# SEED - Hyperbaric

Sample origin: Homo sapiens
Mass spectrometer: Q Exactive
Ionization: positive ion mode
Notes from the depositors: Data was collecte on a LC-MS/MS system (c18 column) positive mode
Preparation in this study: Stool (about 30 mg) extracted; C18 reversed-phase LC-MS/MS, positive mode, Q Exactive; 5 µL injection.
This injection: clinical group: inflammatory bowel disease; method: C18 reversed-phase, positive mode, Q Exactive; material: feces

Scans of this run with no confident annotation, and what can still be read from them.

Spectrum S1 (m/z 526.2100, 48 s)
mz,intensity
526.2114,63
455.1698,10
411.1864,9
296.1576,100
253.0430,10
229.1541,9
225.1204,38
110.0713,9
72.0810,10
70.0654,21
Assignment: By mass alone: 110.0713 C5H8N3+, 72.0810 C4H10N+, 70.0654 C4H8N+.

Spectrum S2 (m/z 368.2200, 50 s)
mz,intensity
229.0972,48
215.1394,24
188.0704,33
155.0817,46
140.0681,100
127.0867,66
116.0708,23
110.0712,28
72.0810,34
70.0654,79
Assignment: By mass alone: 155.0817 C7H11N2O2+, 127.0867 C6H11N2O+, 116.0708 C5H10NO2+, 110.0712 C5H8N3+, 72.0810 C4H10N+, 70.0654 C4H8N+.

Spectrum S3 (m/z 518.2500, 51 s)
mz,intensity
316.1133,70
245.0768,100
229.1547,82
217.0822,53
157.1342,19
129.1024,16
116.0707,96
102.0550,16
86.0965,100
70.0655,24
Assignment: Tentative formulas, best first: C26H36N3O8+ (score 0.26, explains 100%). By mass alone: 157.1342 C8H17N2O+, 129.1024 C6H13N2O+, 116.0707 C5H10NO2+, 102.0550 C4H8NO2+, 86.0965 C5H12N+, 70.0655 C4H8N+.

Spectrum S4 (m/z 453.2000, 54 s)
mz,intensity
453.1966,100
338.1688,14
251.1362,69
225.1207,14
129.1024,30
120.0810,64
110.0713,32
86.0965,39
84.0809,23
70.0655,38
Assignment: By mass alone: 129.1024 C6H13N2O+, 120.0810 C8H10N+, 110.0713 C5H8N3+, 86.0965 C5H12N+, 84.0809 C5H10N+, 70.0655 C4H8N+.

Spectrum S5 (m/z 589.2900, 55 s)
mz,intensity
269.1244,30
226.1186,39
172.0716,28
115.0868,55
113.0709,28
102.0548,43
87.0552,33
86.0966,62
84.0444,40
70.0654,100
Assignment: By mass alone: 172.0716 C6H10N3O3+, 115.0868 C5H11N2O+, 113.0709 C5H9N2O+, 102.0548 C4H8NO2+, 87.0552 C3H7N2O+, 86.0966 C5H12N+, 84.0444 C4H6NO+, 70.0654 C4H8N+.

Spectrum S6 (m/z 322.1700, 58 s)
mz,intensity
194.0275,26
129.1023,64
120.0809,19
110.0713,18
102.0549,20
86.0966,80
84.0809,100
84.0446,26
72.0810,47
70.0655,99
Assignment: By mass alone: 129.1023 C6H13N2O+, 120.0809 C8H10N+, 110.0713 C5H8N3+, 102.0549 C4H8NO2+, 86.0966 C5H12N+, 84.0809 C5H10N+, 84.0446 C4H6NO+, 72.0810 C4H10N+, 70.0655 C4H8N+.

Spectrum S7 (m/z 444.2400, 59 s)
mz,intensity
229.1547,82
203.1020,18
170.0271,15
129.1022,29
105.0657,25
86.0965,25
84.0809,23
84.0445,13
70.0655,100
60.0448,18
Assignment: By mass alone: 129.1022 C6H13N2O+, 105.0657 C3H9N2O2+, 86.0965 C5H12N+, 84.0809 C5H10N+, 84.0445 C4H6NO+, 70.0655 C4H8N+, 60.0448 C2H6NO+.

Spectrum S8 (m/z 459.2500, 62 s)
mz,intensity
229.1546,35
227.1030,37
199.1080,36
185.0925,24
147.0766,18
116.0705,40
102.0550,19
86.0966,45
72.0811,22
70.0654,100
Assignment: Tentative formulas, best first: C25H35N2O6+ (score 0.10, explains 93%). By mass alone: 147.0766 C5H11N2O3+, 116.0705 C5H10NO2+, 102.0550 C4H8NO2+, 86.0966 C5H12N+, 72.0811 C4H10N+, 70.0654 C4H8N+.

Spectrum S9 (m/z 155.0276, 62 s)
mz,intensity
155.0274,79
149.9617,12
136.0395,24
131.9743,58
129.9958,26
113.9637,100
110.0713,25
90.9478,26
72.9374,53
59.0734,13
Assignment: Reads as inorganic or metal-containing ion.

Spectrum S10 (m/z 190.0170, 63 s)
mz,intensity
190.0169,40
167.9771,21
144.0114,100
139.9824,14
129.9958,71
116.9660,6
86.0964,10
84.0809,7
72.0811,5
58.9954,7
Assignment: Ion formula probably C6H8NO4S+. The call may need more than this one scan.
Annotated peaks: 58.9954 C2H3S+ (loss of C4H5NO4) | 129.9958 C4H4NO2S+ (loss of C2H4O2) | 144.0114 C5H6NO2S+ (loss of CH2O2) | 190.0169 C6H8NO4S+ (precursor)
Chance of each structure for C6H7NO4S [M+H]+: COC(=O)C1=NC(C(=O)O)CS1 (in silico) (9%) | Lanthionine ketimine, O=C(O)C1=NC(C(=O)O)CSC1 (7%) | O=C(O)CC1N=C(C(=O)O)CS1 (6%) | not listed (78%)

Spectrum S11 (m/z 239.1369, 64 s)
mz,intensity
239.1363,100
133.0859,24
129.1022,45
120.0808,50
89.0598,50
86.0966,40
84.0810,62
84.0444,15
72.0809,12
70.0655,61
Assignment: C10H20N2NaO3+; most likely C10H20N2O3 as [M+Na]+. No structure assigned. This ion alone may not settle the call.
Annotated peaks: 70.0655 C4H8N+ (loss of C6H12NNaO3) | 72.0809 C4H10N+ (loss of C6H10NNaO3) | 84.0444 C4H6NO+ (loss of C6H14NNaO2) | 84.0810 C5H10N+ (loss of C5H10NNaO3) | 86.0966 C5H12N+ (loss of C5H8NNaO3) | 89.0598 C4H9O2+ (loss of C6H11N2NaO) | 120.0808 C8H10N+ (loss of C2H10NNaO3) | 129.1022 C6H13N2O+ (loss of C4H7NaO2) | 133.0859 C6H13O3+ (loss of C4H7N2Na) | 239.1363 C10H20N2NaO3+ (precursor)

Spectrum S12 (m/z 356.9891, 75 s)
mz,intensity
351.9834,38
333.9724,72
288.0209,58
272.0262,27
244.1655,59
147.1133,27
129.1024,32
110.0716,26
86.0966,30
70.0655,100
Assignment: By mass alone: 147.1133 C6H15N2O2+, 129.1024 C6H13N2O+, 110.0716 C5H8N3+, 86.0966 C5H12N+, 70.0655 C4H8N+.

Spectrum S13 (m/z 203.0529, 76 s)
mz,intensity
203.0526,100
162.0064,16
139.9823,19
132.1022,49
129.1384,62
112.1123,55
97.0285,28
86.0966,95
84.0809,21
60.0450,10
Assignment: By mass alone: 60.0450 C2H6NO+.

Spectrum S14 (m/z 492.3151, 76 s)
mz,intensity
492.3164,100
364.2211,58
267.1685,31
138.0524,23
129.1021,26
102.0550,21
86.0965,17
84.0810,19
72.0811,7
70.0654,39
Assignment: Ion formula probably C23H43N5NaO5+. This ion alone may not settle the call.
Annotated peaks: 70.0654 C4H8N+ | 72.0811 C4H10N+ | 84.0810 C5H10N+ | 86.0965 C5H12N+ | 102.0550 C4H8NO2+ | 129.1021 C6H13N2O+ | 138.0524 C5H9NNaO2+ | 267.1685 C12H24N2NaO3+ | 364.2211 C17H31N3NaO4+ (loss of C6H12N2O) | 492.3164 C23H43N5NaO5+ (precursor)

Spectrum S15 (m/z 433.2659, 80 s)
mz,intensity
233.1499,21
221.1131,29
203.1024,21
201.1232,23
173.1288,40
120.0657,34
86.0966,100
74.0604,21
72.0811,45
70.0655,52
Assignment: C19H37N4O7+; most likely C19H36N4O7 as [M+H]+. No structure assigned.
Annotated peaks: 70.0655 C4H8N+ | 72.0811 C4H10N+ | 74.0604 C3H8NO+ | 86.0966 C5H12N+ | 120.0657 C4H10NO3+ | 173.1288 C8H17N2O2+ | 201.1232 C9H17N2O3+ | 203.1024 C8H15N2O4+ | 221.1131 C8H17N2O5+ | 233.1499 C10H21N2O4+
Chance of each structure for C19H36N4O7 [M+H]+: CC(C)CC(NC(=O)C(NC(=O)C(N)C(C)O)C(C)C)C(=O)NC(C(=O)O)C(C)O (in silico) (8%) | CCC(C)C(NC(=O)C(NC(=O)C(N)C(C)O)C(C)C)C(=O)NC(C(=O)O)C(C)O (in silico) (3%) | not listed (89%)

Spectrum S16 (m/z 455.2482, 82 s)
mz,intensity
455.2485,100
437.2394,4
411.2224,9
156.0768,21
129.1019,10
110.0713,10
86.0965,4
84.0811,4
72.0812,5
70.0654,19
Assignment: C21H35N4O7+; most likely C21H34N4O7 as [M+H]+. No structure assigned. A better scan would help confirm this.
Annotated peaks: 70.0654 C4H8N+ | 72.0812 C4H10N+ | 84.0811 C5H10N+ | 86.0965 C5H12N+ | 110.0713 C5H8N3+ | 129.1019 C6H13N2O+ | 156.0768 C6H10N3O2+ | 437.2394 C21H33N4O6+ (loss of H2O) | 455.2485 C21H35N4O7+ (precursor)

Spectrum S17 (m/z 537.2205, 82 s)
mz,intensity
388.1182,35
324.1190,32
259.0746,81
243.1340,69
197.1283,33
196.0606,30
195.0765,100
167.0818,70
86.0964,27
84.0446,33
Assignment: Tentative formulas, best first: C27H34N2NaO8+ (score 0.17, explains 100%). By mass alone: 167.0818 C8H11N2O2+, 86.0964 C5H12N+, 84.0446 C4H6NO+.

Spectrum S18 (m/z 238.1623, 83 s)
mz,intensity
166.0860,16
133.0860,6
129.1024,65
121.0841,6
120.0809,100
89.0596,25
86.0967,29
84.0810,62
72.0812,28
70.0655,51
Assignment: By mass alone: 129.1024 C6H13N2O+, 120.0809 C8H10N+, 86.0967 C5H12N+, 84.0810 C5H10N+, 72.0812 C4H10N+, 70.0655 C4H8N+.

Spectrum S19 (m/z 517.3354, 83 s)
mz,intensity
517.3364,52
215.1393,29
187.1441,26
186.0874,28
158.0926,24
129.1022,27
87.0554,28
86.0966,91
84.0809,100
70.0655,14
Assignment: Ion formula probably C23H45N6O7+.
Annotated peaks: 70.0655 C4H8N+ | 84.0809 C5H10N+ | 86.0966 C5H12N+ | 87.0554 C3H7N2O+ | 129.1022 C6H13N2O+ | 158.0926 C6H12N3O2+ | 186.0874 C7H12N3O3+ | 187.1441 C9H19N2O2+ | 215.1393 C10H19N2O3+ | 517.3364 C23H45N6O7+ (precursor)

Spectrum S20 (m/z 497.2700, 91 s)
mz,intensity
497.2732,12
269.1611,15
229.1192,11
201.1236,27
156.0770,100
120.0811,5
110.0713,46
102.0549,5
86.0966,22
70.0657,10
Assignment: By mass alone: 156.0770 C6H10N3O2+, 110.0713 C5H8N3+, 86.0966 C5H12N+, 70.0657 C4H8N+.

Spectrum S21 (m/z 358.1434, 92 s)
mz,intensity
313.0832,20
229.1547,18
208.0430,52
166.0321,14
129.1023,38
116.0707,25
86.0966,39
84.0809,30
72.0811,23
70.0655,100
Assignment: Tentative formulas, best first: C15H24N3O5S+ (score 0.34, explains 95%). By mass alone: 129.1023 C6H13N2O+, 116.0707 C5H10NO2+, 86.0966 C5H12N+, 84.0809 C5H10N+, 72.0811 C4H10N+, 70.0655 C4H8N+.

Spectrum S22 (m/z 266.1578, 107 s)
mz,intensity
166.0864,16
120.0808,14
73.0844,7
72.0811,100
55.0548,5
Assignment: Likely Valylphenylalanine, CC(C)C(N)C(=O)NC(Cc1ccccc1)C(=O)O or a close isomer (C14H20N2O3, [M+H]+). Likely class: Carboxylic acids and derivatives. The selected precursor is its M+1 isotope peak.

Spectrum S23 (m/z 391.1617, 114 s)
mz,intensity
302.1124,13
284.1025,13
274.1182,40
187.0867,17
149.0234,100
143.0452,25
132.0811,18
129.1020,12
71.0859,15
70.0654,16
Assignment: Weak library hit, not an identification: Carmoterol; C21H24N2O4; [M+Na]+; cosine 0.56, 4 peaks. Tentative formulas, best first: C18H23N4O6+ (score 0.11, explains 95%). By mass alone: 143.0452 C5H7N2O3+, 132.0811 C9H10N+, 129.1020 C6H13N2O+, 71.0859 C5H11+, 70.0654 C4H8N+.

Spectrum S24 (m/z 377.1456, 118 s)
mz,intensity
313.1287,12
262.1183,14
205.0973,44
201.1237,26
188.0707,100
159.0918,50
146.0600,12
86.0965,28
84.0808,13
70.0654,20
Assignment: Likely NC(CC(=O)O)C(=O)NCC(=O)NC(Cc1c[nH]c2ccccc12)C(=O)O or a close isomer (C17H20N4O6, [M+H]+).
Annotated peaks: 70.0654 C4H8N+ | 84.0808 C5H10N+ | 86.0965 C5H12N+ | 146.0600 C9H8NO+ | 159.0918 C10H11N2+ | 188.0707 C11H10NO2+ (loss of C6H11N3O4) | 201.1237 C9H17N2O3+ (loss of C8H4N2O3) | 205.0973 C11H13N2O2+ (loss of C6H8N2O4) | 262.1183 C13H16N3O3+ (loss of C4H5NO3) | 313.1287 C16H17N4O3+ (loss of CH2O2 + H2O)
Chance of each structure for C17H20N4O6 [M+H]+: NC(CC(=O)O)C(=O)NCC(=O)NC(Cc1c[nH]c2ccccc12)C(=O)O (72%) | not listed (28%)

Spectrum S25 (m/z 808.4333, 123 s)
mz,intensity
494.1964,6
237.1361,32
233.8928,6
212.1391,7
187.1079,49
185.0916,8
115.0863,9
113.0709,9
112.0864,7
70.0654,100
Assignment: By mass alone: 115.0863 C5H11N2O+, 113.0709 C5H9N2O+, 70.0654 C4H8N+.

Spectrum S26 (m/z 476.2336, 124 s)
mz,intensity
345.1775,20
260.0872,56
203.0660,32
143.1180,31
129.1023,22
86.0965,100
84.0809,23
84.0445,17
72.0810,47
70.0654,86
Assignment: By mass alone: 143.1180 C7H15N2O+, 129.1023 C6H13N2O+, 86.0965 C5H12N+, 84.0809 C5H10N+, 84.0445 C4H6NO+, 72.0810 C4H10N+, 70.0654 C4H8N+.

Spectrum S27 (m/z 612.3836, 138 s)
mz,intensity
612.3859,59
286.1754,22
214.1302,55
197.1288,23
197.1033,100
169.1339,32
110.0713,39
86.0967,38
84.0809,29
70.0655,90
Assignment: By mass alone: 169.1339 C9H17N2O+, 110.0713 C5H8N3+, 86.0967 C5H12N+, 84.0809 C5H10N+, 70.0655 C4H8N+.

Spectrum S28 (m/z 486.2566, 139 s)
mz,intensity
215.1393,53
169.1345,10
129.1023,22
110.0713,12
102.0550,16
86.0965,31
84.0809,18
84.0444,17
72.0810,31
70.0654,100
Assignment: By mass alone: 129.1023 C6H13N2O+, 110.0713 C5H8N3+, 102.0550 C4H8NO2+, 86.0965 C5H12N+, 84.0809 C5H10N+, 84.0444 C4H6NO+, 72.0810 C4H10N+, 70.0654 C4H8N+.

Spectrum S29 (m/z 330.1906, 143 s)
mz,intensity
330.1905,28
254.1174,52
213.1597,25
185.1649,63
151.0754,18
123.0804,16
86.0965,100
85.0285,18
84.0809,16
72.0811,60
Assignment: C16H28NO6+; most likely C16H27NO6 as [M+H]+. No structure assigned.
Annotated peaks: 72.0811 C4H10N+ | 84.0809 C5H10N+ | 85.0285 C4H5O2+ | 86.0965 C5H12N+ | 123.0804 C8H11O+ | 151.0754 C9H11O2+ (loss of C7H17NO4) | 330.1905 C16H28NO6+ (precursor)

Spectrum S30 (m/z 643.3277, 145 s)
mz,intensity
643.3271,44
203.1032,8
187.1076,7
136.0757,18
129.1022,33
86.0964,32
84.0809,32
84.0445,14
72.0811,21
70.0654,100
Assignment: Tentative formulas, best first: C27H51N2O15+ (score 0.19, explains 81%). By mass alone: 136.0757 C8H10NO+, 129.1022 C6H13N2O+, 86.0964 C5H12N+, 84.0809 C5H10N+, 84.0445 C4H6NO+, 72.0811 C4H10N+, 70.0654 C4H8N+.
